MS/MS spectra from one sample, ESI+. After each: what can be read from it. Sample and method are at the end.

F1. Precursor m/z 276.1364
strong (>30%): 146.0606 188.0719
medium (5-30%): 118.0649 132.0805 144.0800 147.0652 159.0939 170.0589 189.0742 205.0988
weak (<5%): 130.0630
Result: The ion is C14H18N3O3+. It comes off at 103 s.

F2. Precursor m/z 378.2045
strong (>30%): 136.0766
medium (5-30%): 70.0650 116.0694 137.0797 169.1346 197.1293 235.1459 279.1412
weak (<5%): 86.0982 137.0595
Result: Ion formula probably C19H28N3O5+. A better scan would help confirm this. It comes off at 106 s.

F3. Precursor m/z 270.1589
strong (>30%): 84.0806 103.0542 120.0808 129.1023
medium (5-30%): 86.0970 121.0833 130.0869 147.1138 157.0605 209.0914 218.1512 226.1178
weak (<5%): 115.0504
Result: Candidate ion formulas, none certain: C16H20N3O+ (score 0.80, explains 70%). If right, neutral C16H19N3O, [M+H]+. If C16H20N3O+: fragments: 147.1138 C11H15+, 103.0542 C8H7+, 86.0970 C5H12N+, 84.0806 C5H10N+. It comes off at 112 s.

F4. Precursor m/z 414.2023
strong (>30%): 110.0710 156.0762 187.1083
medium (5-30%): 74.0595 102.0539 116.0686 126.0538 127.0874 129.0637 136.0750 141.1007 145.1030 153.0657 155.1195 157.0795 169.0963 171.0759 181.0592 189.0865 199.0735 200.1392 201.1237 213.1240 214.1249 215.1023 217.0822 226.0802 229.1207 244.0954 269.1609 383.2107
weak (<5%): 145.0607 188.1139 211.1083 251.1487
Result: By mass alone: 127.0874 C6H11N2O+, 116.0686 C5H10NO2+, 102.0539 C4H8NO2+, 74.0595 C3H8NO+. It comes off at 125 s.

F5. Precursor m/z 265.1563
strong (>30%): 72.0808 [C4H10N+] 120.0809
medium (5-30%): 103.0544 [C8H7+] 121.0851 166.0872
Result: C14H21N2O3+; most likely C14H20N2O3 as [M+H]+. No structure assigned. Confidence 1.00. It comes off at 130 s.
Possible structures for C14H20N2O3 [M+H]+ (probability): Valylphenylalanine, CC(C)C(N)C(=O)NC(Cc1ccccc1)C(=O)O, p=0.10 | other, p=0.90

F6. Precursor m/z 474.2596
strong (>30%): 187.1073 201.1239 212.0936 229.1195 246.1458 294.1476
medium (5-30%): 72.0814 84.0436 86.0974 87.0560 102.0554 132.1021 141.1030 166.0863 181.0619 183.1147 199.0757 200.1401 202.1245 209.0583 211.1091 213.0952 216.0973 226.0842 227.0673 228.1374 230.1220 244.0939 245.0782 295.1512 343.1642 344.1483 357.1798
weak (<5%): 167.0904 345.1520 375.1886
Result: By mass alone: 141.1030 C7H13N2O+, 102.0554 C4H8NO2+, 87.0560 C3H7N2O+, 86.0974 C5H12N+, 72.0814 C4H10N+. It comes off at 132 s.

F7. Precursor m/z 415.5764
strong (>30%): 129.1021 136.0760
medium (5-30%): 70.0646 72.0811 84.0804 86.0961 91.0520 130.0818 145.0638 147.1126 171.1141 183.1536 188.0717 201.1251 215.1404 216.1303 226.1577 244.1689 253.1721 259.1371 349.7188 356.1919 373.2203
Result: By mass alone: 86.0961 C5H12N+, 84.0804 C5H10N+, 72.0811 C4H10N+, 70.0646 C4H8N+. It comes off at 137 s.

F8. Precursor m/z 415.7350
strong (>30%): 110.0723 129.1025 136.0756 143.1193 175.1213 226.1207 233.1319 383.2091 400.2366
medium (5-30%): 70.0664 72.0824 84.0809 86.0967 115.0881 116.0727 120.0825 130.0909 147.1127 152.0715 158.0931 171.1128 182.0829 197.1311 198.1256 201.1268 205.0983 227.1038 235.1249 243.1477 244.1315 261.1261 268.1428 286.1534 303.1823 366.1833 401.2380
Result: By mass alone: 86.0967 C5H12N+, 84.0809 C5H10N+, 70.0664 C4H8N+. It comes off at 151 s.

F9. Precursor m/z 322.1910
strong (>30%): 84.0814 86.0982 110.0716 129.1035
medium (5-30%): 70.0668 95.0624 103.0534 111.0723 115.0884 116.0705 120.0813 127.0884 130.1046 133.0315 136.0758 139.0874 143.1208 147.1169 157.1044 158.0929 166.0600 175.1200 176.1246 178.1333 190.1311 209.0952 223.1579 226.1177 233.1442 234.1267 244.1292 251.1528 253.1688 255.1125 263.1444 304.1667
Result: By mass alone: 116.0705 C5H10NO2+, 84.0814 C5H10N+. It comes off at 152 s.

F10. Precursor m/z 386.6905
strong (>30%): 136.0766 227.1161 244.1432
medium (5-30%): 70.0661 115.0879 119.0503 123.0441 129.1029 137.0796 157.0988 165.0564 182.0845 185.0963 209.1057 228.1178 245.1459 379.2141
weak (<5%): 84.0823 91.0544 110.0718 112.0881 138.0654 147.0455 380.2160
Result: By mass alone: 70.0661 C4H8N+. It comes off at 153 s.

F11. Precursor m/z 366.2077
strong (>30%): 86.0971 [C5H12N+] 136.0767 157.1349 165.0558 182.0827
medium (5-30%): 110.0707 [C5H8N3+] 119.0499 [C8H7O+] 123.0455 129.1018 137.0801 147.0459 166.0590 183.0847 185.1293 [C14H17+] 207.1144 253.1197
weak (<5%): 158.1368
Result: Ion formula probably C17H28N5O4+. The call may need more than this one scan. Confidence 0.63. It comes off at 155 s.

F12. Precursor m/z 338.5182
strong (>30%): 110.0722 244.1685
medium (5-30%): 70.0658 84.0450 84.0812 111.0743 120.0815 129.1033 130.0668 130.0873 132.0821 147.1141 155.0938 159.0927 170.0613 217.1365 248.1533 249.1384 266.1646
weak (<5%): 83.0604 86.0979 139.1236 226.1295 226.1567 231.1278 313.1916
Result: By mass alone: 84.0812 C5H10N+, 84.0450 C4H6NO+, 70.0658 C4H8N+. It comes off at 156 s.

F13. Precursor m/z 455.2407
strong (>30%): 86.0975 [C5H12N+] 110.0719 129.1036 240.1384 [C16H18NO+]
medium (5-30%): 70.0656 [C4H8N+] 84.0819 [C5H10N+] 102.0564 120.0827 130.1064 131.1195 136.0778 141.1003 145.0979 155.0848 [C12H11+] 157.0986 175.1212 182.0815 [C9H12NO3+] 183.1520 185.1682 189.0882 199.0745 [C13H11O2+] 213.1277 [C15H17O+] 215.1455 [C7H20N4NaO2+] 217.0831 222.1260 226.1201 239.1544 [C16H19N2+] 269.1291 287.1382 [C16H19N2O3+] 304.1673 [C12H27NNaO6+] 314.1371 321.1602 326.1599 [C16H24NO6+] 338.1862 [C13H28N3O7+] 373.1754 391.1989
Result: Ion formula probably C19H36N4NaO7+. This ion alone may not settle the call. Confidence 0.50. It comes off at 158 s.

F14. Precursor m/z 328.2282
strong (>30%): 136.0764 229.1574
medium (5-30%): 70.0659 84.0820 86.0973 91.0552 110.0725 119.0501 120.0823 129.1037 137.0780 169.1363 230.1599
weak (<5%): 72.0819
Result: By mass alone: 86.0973 C5H12N+, 84.0820 C5H10N+, 70.0659 C4H8N+. Candidate ion formulas, none certain: C21H30NO2+ (score 0.15, explains 63%). It comes off at 162 s.

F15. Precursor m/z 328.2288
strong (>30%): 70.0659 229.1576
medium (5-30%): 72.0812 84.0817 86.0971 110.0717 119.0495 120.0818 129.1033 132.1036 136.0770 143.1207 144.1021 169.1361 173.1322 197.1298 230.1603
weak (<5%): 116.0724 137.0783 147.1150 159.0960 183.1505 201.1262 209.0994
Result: By mass alone: 86.0971 C5H12N+, 84.0817 C5H10N+, 72.0812 C4H10N+, 70.0659 C4H8N+. Candidate ion formulas, none certain: C18H34NO2S+ (score 0.20, explains 67%); C21H30NO2+ (score 0.12, explains 57%). It comes off at 163 s.

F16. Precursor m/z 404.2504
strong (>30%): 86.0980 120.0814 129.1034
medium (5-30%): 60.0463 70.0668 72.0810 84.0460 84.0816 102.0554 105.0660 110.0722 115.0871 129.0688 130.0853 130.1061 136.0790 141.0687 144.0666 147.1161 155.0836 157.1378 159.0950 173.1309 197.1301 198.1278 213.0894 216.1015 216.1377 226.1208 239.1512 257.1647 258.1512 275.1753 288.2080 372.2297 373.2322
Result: By mass alone: 147.1161 C11H15+, 115.0871 C5H11N2O+, 102.0554 C4H8NO2+, 84.0816 C5H10N+, 72.0810 C4H10N+. It comes off at 163 s.

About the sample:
Organism: Mus musculus
Mass spectrometer: impact
Sample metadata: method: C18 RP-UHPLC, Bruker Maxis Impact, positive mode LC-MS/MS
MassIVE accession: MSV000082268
